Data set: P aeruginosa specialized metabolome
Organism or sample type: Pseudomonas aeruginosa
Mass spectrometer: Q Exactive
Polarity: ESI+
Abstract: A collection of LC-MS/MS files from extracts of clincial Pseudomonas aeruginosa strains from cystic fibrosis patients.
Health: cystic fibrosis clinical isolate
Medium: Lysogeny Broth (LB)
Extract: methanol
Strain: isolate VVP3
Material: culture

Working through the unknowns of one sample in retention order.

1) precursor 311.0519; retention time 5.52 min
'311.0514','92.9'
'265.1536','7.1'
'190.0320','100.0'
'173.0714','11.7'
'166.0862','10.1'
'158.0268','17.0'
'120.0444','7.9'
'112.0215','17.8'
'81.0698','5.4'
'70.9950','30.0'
[M+H]+ of C13H14N2O3S2, probably O=C(O)C1CSC(C2CSC(c3ccccc3O)=N2)N1. Likely class: Carboxylic acids and derivatives.
Ranked candidates for C13H14N2O3S2 [M+H]+: O=C(O)C1CSC(C2CSC(c3ccccc3O)=N2)N1 (0.73); something else (0.27)

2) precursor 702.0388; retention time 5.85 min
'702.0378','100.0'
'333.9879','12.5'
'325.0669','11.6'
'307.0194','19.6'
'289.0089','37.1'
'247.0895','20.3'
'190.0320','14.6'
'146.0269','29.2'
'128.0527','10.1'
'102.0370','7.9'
Unassigned.

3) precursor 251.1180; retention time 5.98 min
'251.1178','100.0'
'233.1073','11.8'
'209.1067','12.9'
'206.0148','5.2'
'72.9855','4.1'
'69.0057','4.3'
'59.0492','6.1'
Main product ions: 233.1073 C16H13N2+, 209.1067 C14H13N2+, 59.0492 C3H7O+. Ion C16H15N2O+, likely [M+H]+ of C16H14N2O; structure open.

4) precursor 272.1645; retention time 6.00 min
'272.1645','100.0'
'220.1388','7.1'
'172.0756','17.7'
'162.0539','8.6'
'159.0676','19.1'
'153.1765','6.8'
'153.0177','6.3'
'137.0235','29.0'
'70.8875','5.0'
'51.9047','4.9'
The ion is C17H22NO2+. A better scan would help confirm this.

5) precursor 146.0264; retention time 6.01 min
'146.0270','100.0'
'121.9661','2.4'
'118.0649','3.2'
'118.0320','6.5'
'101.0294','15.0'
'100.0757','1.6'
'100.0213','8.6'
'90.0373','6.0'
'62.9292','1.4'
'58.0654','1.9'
Mass differences fit CO to 118.0320, CH2O2 to 100.0213. Small ions: 58.0654 C3H8N+.

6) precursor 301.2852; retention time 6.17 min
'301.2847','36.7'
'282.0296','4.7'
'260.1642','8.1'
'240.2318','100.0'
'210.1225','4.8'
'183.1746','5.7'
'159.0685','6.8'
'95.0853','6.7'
Assigned ions: 240.2318 C15H30NO+, 95.0853 C7H11+. [M+H]+ of C17H36N2O2; probably lauramidopropyl dimethylamine oxide, CCCCCCCCCCCC(=O)NCCC[N+](C)(C)[O-] or a near isomer. Likely class: Fatty Acyls.
Ranked candidates for C17H36N2O2 [M+H]+: lauramidopropyl dimethylamine oxide, CCCCCCCCCCCC(=O)NCCC[N+](C)(C)[O-] (0.75); something else (0.25)

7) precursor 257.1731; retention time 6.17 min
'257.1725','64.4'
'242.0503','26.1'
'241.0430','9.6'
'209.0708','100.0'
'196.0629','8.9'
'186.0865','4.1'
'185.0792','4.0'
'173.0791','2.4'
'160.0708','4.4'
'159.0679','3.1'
Ion formula probably C17H22NO+. What was isolated is the M+1 isotope of that ion.

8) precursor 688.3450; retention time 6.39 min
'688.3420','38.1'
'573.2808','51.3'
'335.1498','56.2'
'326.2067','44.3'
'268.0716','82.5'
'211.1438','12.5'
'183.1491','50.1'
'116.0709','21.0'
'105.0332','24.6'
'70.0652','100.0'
Peaks explained: 573.2808 C31H37N6O5+, 268.0716 C14H10N3O3+, 70.0652 C4H8N+. Ion formula probably C36H46N7O7+.

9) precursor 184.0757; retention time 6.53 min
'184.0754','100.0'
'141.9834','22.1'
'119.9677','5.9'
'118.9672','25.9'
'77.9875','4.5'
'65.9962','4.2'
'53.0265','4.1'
Ion formula probably C12H10NO+. Possibly formed in the source.

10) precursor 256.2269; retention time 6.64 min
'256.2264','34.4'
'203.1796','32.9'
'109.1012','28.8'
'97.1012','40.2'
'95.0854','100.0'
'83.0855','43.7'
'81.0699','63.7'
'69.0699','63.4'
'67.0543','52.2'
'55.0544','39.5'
Ion C15H30NO2+, likely [M+NH4]+ of C15H26O2; structure open.

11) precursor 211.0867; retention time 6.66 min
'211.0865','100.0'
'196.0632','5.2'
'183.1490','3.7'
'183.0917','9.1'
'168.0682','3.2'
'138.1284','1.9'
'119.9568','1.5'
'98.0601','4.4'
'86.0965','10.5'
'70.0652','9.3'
The ion is C13H11N2O+.

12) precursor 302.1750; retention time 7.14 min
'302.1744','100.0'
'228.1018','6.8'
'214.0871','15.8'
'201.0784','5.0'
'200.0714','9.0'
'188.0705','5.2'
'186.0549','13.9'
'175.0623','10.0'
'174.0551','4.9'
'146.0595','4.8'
Assigned ions: 228.1018 C14H14NO2+, 214.0871 C13H12NO2+, 200.0714 C12H10NO2+, 188.0705 C11H10NO2+, 186.0549 C11H8NO2+, 174.0551 C10H8NO2+. Ion formula probably C18H24NO3+.

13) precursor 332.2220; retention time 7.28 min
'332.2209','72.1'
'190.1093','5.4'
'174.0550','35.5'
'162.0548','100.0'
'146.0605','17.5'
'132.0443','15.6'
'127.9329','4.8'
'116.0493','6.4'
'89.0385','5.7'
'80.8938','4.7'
Ion formula probably C20H30NO3+.

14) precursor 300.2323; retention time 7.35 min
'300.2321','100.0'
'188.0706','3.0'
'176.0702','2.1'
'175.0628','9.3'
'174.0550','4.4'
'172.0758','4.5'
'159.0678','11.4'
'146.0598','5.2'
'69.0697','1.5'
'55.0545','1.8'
Assigned ions: 172.0758 C11H10NO+, 146.0598 C9H8NO+, 55.0545 C4H7+. Ion formula probably C20H30NO+.

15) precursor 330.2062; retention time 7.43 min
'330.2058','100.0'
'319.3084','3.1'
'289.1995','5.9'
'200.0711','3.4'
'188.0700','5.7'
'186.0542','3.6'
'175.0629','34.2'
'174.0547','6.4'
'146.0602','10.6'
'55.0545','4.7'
Fragments: 188.0700 C11H10NO2+, 174.0547 C10H8NO2+, 146.0602 C9H8NO+, 55.0545 C4H7+. Ion C20H28NO3+, likely [M+H]+ of C20H27NO3; structure open. Likely class: Quinolines and derivatives.
Ranked candidates for C20H27NO3 [M+H]+: CC(=O)CCCCCCCCCc1[nH]c2ccccc2c(=O)c1O (in silico) (0.18); something else (0.82)

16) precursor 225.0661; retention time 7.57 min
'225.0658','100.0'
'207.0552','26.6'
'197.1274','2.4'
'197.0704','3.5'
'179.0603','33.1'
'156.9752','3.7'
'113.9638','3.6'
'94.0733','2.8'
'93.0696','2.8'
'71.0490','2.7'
Main product ions: 207.0552 C13H7N2O+, 197.0704 C12H9N2O+, 179.0603 C12H7N2+. [M+H]+ of C13H8N2O2, probably phenazine-1-carboxylic acid, O=C(O)c1cccc2nc3ccccc3nc12. Likely class: Diazanaphthalenes.
Ranked candidates for C13H8N2O2 [M+H]+: phenazine-1-carboxylic acid, O=C(O)c1cccc2nc3ccccc3nc12 (0.85); something else (0.15)

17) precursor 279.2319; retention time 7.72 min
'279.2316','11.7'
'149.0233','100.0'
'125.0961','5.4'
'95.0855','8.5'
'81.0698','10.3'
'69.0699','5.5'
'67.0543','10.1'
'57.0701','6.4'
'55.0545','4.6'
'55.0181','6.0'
Main product ions: 95.0855 C7H11+, 81.0698 C6H9+, 67.0543 C5H7+. The ion is C18H31O2+. Much of the strong signal is not assigned to this ion.

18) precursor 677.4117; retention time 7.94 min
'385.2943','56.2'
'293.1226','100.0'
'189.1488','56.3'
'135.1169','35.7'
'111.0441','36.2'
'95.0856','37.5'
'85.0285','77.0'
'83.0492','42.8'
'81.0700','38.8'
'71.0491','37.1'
Peaks explained: 385.2943 C22H41O5+, 293.1226 C12H21O8+, 189.1488 C10H21O3+, 85.0285 C4H5O2+. Ion formula probably C34H61O13+.

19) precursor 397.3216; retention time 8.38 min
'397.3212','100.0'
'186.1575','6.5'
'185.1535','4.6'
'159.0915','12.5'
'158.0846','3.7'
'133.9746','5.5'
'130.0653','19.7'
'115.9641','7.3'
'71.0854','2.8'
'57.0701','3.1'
Small ions: 159.0915 C10H11N2+, 130.0653 C9H8N+, 71.0854 C5H11+, 57.0701 C4H9+.

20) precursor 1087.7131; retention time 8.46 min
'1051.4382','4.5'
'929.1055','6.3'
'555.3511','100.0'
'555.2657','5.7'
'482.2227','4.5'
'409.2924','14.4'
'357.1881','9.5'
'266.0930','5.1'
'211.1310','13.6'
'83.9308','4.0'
The ion is C56H104NaO18+. This ion alone may not settle the call. Much of the strong signal is not assigned to this ion.

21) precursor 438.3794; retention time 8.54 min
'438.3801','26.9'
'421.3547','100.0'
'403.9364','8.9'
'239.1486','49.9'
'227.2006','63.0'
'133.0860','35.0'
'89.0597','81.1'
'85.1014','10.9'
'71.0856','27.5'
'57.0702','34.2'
Ion C23H52NO6+, likely [M+NH4]+ of C23H48O6; structure open. Likely class: Organooxygen compounds.
Ranked candidates for C23H48O6 [M+NH4]+: 2-[2-[2-[2-(2-tridecoxyethoxy)ethoxy]ethoxy]ethoxy]ethanol, CCCCCCCCCCCCCOCCOCCOCCOCCOCCO (0.45); something else (0.55)

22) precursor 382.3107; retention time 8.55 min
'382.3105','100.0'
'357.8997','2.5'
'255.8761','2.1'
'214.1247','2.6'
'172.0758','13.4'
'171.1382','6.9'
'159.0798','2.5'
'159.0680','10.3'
Peaks explained: 172.0758 C11H10NO+, 159.0798 C11H11O+. Ion formula probably C26H40NO+.
Ranked candidates for C26H39NO [M+H]+: 2-[(E)-dodec-1-enyl]-1-pentylquinolin-4-one, CCCCCCCCCCC=Cc1cc(=O)c2ccccc2n1CCCCC (0.39); 1-propyl-2-[(E)-tetradec-1-enyl]quinolin-4-one, CCCCCCCCCCCCC=Cc1cc(=O)c2ccccc2n1CCC (0.11); something else (0.50)

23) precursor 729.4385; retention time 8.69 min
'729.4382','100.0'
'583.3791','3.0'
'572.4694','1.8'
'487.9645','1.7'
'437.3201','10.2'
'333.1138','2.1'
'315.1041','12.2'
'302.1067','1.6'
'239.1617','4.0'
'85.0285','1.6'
Ion C36H66NaO13+, likely [M+Na]+ of C36H66O13; structure open.
Ranked candidates for C36H66O13 [M+Na]+: CCCCCCCCCC(CC(=O)O)OC(=O)CC(CCCCCCCCC)OC1OC(C)C(O)C(O)C1OC1OC(C)C(O)C(O)C1O (0.48); something else (0.52)

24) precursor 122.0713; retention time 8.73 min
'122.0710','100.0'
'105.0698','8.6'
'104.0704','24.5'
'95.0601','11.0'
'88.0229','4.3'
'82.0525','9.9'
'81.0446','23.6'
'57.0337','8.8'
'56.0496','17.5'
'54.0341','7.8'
Ion formula probably C6H8N3+.

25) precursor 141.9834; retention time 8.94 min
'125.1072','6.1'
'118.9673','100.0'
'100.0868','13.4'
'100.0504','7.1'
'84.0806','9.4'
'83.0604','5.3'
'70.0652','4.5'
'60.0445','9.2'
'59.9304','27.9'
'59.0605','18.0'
Reads as chromium adduct ion (CrC2H6N2O2+). A better scan would help confirm this.

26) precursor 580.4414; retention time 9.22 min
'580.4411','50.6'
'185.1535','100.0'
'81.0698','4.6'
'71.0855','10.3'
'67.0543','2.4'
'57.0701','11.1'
[M+NH4]+ of C30H58O9, probably CCCCCCCCC(=O)OCCOCCOCCOCCOCCOCCOC(=O)CCCCCCCC. Likely class: Glycerolipids.
Ranked candidates for C30H58O9 [M+NH4]+: CCCCCCCCC(=O)OCCOCCOCCOCCOCCOCCOC(=O)CCCCCCCC (0.77); something else (0.23)

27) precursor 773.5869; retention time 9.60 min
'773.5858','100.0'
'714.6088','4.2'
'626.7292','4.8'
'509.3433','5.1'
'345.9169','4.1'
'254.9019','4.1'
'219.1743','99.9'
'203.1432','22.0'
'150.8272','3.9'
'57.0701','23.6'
Ion formula probably C54H77O3+.
